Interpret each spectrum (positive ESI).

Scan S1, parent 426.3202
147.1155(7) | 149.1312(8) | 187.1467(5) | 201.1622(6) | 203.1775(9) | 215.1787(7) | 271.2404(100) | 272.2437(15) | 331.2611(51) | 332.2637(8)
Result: C24H44NO5+; most likely C24H40O5 as [M+NH4]+. No structure assigned. Much of the strong signal is not assigned to this ion. Retention 471 s.

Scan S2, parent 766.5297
87.0424(7) | 89.0590(27) [C4H9O2+] | 133.0837(39) | 165.0910(6) [C10H13O2+] | 175.0945(13) [C8H15O4+] | 177.1104(31) [C8H17O4+] | 221.1375(10) [C10H21O5+] | 291.2311(14) [C19H31O2+] | 749.5041(17) [C39H73O13+ (NH3 lost)] | 766.5263(100) [precursor]
Result: The ion is C39H76NO13+. Retention 473 s.

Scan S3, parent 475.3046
173.1305(8) [C13H17+] | 187.1469(8) [C14H19+] | 191.1770(9) | 201.1624(14) [C15H21+] | 271.2032(35) [C19H27O+] | 281.1889(17) [C20H25O+ (C8H18O5 lost)] | 299.1979(100) [C20H27O2+ (C8H16O4 lost)] | 300.2018(10) | 439.3522(17) | 457.3607(14)
Result: Tentative composition C28H43O6+. Retention 475 s.

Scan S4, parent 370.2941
121.0999(12) | 135.1164(12) [C10H15+] | 149.1300(15) | 227.1260(39) [C12H19O4+ (C9H21N lost)] | 243.2084(24) [C18H27+ (C3H13NO4 lost)] | 261.2192(100) [C18H29O+ (C3H11NO3 lost)] | 262.2223(14) | 329.2431(24) | 335.2558(29) [C21H35O3+ (H2O + NH3 lost)] | 353.2664(32) [C21H37O4+ (NH3 lost)]
Result: C21H40NO4+; most likely C21H36O4 as [M+NH4]+. No structure assigned. Retention 475 s.

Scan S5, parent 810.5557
89.0600(20) [C4H9O2+] | 133.0849(45) [C6H13O3+] | 175.0970(6) [C11H13NO+•] | 177.1122(24) [C8H17O4+] | 221.1410(8) [C13H19NO2+•] | 291.2292(18) [C19H31O2+] | 503.2333(24) [C20H39O14+] | 504.2388(25) | 793.5220(8) [C41H77O14+ (NH3 lost)] | 810.5506(100) [precursor]
Result: [M+NH4]+ of C41H76O14; best candidate, uncertain: CCCCCCCCCc1ccc(OCCOCCOCCOCCOCCOCCOCCOCCOCCOCCOCCOCCOCCO)cc1. Retention 473 s.
Possible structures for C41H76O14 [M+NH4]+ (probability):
CCCCCCCCCc1ccc(OCCOCCOCCOCCOCCOCCOCCOCCOCCOCCOCCOCCOCCO)cc1: 51%
CCCCCCC(C)(C)c1ccc(OCCOCCOCCOCCOCCOCCOCCOCCOCCOCCOCCOCCOCCO)cc1: 3%
not listed: 46%

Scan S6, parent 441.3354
175.1464(10) [C13H19+] | 177.1632(12) [C13H21+] | 189.1630(14) [C14H21+] | 203.1414(11) [C14H19O+] | 205.1561(34) | 217.1561(22) [C15H21O+] | 405.3071(11) | 423.3232(30) [C29H43O2+ (H2O lost)] | 423.3589(19) | 441.3332(100) [precursor]
Result: The ion is C29H45O3+. Retention 472 s.

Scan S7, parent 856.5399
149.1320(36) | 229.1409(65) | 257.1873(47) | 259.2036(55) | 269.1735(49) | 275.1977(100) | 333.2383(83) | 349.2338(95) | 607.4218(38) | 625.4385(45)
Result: Not annotated. Retention 475 s.

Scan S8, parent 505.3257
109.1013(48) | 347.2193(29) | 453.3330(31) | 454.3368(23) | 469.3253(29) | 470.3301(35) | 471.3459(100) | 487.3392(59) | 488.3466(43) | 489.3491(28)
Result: Fragments with one fitting formula: 109.1013 C8H13+. Retention 467 s.

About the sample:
Species: Euphorbia lathyris
MS platform: Maxis II q-TOF
Preparation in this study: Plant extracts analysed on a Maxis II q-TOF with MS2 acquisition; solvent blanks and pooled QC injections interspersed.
Study: Various plant parts
Repository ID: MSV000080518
